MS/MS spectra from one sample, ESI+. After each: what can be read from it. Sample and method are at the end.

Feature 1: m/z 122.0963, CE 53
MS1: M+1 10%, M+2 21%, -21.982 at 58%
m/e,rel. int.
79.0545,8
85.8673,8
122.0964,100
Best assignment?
Composition C8H12N+; not identified further. This scan alone may not settle the call. Retention time: 1551 s.

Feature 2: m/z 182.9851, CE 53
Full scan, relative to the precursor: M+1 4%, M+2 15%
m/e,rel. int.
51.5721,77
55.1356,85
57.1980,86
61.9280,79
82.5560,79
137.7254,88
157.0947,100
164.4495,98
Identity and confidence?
Likely inorganic or metal-containing ion. This scan alone may not settle the call. Retention time: 1555 s.

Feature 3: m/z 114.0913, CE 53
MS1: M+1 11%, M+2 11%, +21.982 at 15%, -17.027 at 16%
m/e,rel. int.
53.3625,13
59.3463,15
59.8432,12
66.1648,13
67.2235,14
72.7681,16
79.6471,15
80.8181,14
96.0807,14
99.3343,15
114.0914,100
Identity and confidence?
Composition C6H12NO+; not identified further. Another ion of the same compound would help confirm this. Much of the strong signal is not assigned to this ion. Retention time: 1555 s.

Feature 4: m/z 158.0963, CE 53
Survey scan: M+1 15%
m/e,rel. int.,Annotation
91.0541,11,C7H7+
92.0022,17,
111.0598,8,
130.0646,7,C9H8N+
143.0730,12,C10H9N+•
158.0966,100,C11H12N+ (precursor)
Identity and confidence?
Composition C11H12N+; not identified further. Retention time: 1555 s.
Structure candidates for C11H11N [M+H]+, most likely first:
16% 7-methyl-4H-1-benzazepine, Cc1ccc2c(c1)=CCC=CN=2
6% 2-[(E)-prop-1-enyl]-3H-indole, CC=CC1=Nc2ccccc2C1
6% 1-ethylidene-3-methylideneisoindole, C=c1[nH]c(=CC)c2ccccc12
72% none of these

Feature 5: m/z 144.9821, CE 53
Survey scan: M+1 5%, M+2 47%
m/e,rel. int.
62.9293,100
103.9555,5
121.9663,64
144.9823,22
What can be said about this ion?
Likely inorganic or metal-containing ion. Retention time: 1558 s.

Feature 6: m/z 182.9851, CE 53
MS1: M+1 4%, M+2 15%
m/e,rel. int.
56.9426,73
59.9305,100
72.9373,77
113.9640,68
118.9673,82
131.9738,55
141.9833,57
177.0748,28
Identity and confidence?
Likely inorganic or metal-containing ion. Retention time: 1558 s.

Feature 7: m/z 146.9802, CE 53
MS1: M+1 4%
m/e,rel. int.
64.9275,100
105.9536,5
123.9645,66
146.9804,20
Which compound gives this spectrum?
Likely inorganic or metal-containing ion. Retention time: 1558 s.

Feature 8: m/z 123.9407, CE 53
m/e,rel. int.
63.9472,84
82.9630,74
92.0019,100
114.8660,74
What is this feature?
Likely inorganic or metal-containing ion. Retention time: 1558 s.

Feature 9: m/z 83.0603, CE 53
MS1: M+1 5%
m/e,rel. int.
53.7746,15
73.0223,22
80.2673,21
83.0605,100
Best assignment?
Composition C4H7N2+; not identified further. This scan alone may not settle the call. Retention time: 1561 s.

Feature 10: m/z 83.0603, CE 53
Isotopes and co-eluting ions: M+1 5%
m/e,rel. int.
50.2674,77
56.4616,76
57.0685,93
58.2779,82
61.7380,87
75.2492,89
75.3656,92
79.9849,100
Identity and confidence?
Composition C4H7N2+; not identified further. This scan alone may not settle the call. Much of the strong signal is not assigned to this ion. Retention time: 1561 s.

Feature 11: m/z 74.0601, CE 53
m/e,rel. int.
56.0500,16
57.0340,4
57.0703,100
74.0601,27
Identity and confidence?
Likely formula C3H7NO ([M+H]+, ion C3H8NO+). The spectrum may be mixed. Retention time: 1561 s.

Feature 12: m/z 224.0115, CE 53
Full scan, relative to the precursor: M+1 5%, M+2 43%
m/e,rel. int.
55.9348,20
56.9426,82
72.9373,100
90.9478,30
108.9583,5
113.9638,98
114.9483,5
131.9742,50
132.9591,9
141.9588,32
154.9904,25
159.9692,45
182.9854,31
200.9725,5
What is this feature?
Likely inorganic or metal-containing ion. Retention time: 1562 s.

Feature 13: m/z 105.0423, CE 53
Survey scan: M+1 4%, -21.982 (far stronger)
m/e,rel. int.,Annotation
64.0160,100,C2H3NNa+
67.8430,7,
89.5493,7,
95.3812,7,
What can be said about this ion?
Composition C4H6N2Na+; not identified further. Another ion of the same compound would help confirm this. Retention time: 1564 s.

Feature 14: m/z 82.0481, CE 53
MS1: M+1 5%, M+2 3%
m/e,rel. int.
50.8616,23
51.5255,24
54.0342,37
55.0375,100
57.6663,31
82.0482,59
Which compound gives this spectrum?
Composition C4H5N2+; not identified further. What was isolated is the M+1 isotope of that ion. Retention time: 1564 s.

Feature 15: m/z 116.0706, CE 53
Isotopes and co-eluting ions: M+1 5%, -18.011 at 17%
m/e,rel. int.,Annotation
70.0290,9,C3H4NO+
71.0128,100,C3H3O2+
74.0601,16,C3H8NO+
88.0395,81,C3H6NO2+
116.0711,18,C5H10NO2+ (precursor)
Identity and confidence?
Likely formula C5H9NO2 ([M+H]+, ion C5H10NO2+). Retention time: 1564 s.
Structure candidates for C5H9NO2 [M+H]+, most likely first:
10% 3-ethoxyprop-2-enamide, CCOC=CC(N)=O
90% none of these

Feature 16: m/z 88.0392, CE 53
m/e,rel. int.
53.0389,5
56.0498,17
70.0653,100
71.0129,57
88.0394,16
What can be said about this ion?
Composition C3H6NO2+; not identified further. The spectrum may be mixed. Retention time: 1564 s.

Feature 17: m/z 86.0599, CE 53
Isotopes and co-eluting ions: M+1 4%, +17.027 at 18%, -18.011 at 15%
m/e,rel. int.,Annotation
58.0655,14,C3H8N+
71.9263,5,
86.0601,100,C4H8NO+ (precursor)
Identity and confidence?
Composition C4H8NO+; not identified further. This scan alone may not settle the call. Retention time: 1565 s.
Structure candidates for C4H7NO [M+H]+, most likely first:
8% 1,3-dimethylaziridin-2-one, CC1C(=O)N1C
3% 3-ethylaziridin-2-one, CCC1NC1=O
89% none of these

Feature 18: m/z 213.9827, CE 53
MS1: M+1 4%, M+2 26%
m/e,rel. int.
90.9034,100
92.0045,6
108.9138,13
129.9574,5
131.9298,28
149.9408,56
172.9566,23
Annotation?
Likely inorganic or metal-containing ion. Retention time: 1567 s.

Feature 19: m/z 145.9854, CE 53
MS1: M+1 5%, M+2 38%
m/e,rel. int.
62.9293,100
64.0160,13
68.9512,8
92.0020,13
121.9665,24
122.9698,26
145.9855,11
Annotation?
Likely inorganic or metal-containing ion. Retention time: 1568 s.

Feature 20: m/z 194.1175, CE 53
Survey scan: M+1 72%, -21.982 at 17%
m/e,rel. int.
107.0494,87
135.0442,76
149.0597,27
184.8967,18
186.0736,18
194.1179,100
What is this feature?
Precursor loses C2H7N to 149.0597, C3H9N to 135.0442. Formula: undetermined. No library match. Retention time: 1568 s.

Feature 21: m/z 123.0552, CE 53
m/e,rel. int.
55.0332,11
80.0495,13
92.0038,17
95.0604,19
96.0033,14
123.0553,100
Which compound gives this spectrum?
Composition C6H7N2O+; not identified further. The spectrum may be mixed. Retention time: 1568 s.

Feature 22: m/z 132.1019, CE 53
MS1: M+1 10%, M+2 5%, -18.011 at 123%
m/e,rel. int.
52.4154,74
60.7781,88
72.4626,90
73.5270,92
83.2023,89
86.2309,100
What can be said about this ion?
Composition C6H14NO2+; not identified further. This scan alone may not settle the call. Much of the strong signal is not assigned to this ion. Retention time: 1568 s.

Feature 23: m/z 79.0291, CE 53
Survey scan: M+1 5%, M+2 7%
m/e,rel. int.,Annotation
52.0186,100,C3H2N+
61.0108,7,
63.9980,12,
70.9861,4,
79.0291,7,C4H3N2+ (precursor)
What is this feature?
Likely formula C4H2N2 ([M+H]+, ion C4H3N2+). Retention time: 1570 s.
Structure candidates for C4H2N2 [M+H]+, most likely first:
23% fumaronitrile, N#CC=CC#N
77% none of these

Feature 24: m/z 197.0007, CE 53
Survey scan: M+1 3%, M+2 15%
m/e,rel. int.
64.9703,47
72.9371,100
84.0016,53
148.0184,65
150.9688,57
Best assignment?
Likely inorganic or metal-containing ion. Retention time: 1571 s.

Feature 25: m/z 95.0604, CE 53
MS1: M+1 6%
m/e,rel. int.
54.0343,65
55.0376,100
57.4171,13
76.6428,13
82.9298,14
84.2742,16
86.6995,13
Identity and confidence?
Composition C5H7N2+; not identified further. Much of the strong signal is not assigned to this ion. Retention time: 1571 s.

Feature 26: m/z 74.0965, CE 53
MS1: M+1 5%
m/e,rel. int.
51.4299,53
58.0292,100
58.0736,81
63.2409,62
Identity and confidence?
Best ion formula, uncertain: C4H12N+. Much of the strong signal is not assigned to this ion. Retention time: 1571 s.

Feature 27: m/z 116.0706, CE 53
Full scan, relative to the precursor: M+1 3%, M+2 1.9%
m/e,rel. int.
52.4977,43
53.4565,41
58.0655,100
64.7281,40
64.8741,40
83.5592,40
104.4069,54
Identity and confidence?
Composition C5H10NO2+; not identified further. This scan alone may not settle the call. Much of the strong signal is not assigned to this ion. Retention time: 1571 s.

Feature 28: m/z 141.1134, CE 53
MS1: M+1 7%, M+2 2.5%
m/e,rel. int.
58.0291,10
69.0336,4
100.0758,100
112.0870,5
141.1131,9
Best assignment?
Composition C6H13N4+; not identified further. Retention time: 1574 s.

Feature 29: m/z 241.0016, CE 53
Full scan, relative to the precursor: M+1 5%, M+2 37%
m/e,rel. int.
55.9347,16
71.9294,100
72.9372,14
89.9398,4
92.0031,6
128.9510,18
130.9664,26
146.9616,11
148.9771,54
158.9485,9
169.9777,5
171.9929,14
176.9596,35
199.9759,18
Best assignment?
Likely inorganic or metal-containing ion. Retention time: 1574 s.

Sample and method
Mass spectrometer: Thermo Q Exactive Orbitrap
Study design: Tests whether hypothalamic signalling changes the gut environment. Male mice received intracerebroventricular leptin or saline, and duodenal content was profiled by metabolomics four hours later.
Run details: run type: blank
Dataset: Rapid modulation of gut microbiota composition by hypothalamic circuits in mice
